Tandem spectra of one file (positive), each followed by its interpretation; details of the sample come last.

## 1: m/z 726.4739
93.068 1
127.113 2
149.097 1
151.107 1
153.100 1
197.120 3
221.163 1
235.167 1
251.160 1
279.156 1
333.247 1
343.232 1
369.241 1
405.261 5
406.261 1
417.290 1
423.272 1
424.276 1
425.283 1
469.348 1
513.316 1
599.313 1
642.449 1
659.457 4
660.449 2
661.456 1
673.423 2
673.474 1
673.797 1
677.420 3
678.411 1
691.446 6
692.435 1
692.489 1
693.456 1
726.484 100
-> Losses from the precursor: H2S to 692.489. Formula candidates: C39H68NO11+ (score 0.14, explains 90%). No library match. Retention time: 175 s.

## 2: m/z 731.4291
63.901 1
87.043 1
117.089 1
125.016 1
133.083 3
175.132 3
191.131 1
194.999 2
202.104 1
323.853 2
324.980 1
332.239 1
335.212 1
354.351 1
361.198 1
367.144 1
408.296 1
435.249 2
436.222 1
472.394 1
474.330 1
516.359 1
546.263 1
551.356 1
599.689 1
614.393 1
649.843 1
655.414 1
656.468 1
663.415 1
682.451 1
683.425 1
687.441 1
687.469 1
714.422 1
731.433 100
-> Losses from the precursor: CO2 to 687.441, CH4S to 683.425. Small ions: 87.043 C4H7O2+. Formula: undetermined. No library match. Retention time: 177 s.

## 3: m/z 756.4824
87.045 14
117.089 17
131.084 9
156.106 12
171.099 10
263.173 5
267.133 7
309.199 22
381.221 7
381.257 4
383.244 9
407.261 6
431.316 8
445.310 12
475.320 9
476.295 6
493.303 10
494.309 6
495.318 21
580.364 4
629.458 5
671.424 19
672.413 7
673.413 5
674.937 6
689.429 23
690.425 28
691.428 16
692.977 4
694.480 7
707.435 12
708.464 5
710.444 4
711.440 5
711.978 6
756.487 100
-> Losses from the precursor: C2H6O to 710.444. Small ions: 87.045 C4H7O2+. Formula: undetermined. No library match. Retention time: 189 s.

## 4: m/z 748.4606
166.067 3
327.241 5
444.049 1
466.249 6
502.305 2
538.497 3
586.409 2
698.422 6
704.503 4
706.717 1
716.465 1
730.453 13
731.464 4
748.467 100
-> Losses from the precursor: H2O to 730.453, C6H10O5 to 586.409. Formula: undetermined. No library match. Retention time: 199 s.

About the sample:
Sample origin: Antarctic bacteria
Mass spectrometer: Agilent QTOF
Sample: medium: ISP4; treatment: untreated control
Project: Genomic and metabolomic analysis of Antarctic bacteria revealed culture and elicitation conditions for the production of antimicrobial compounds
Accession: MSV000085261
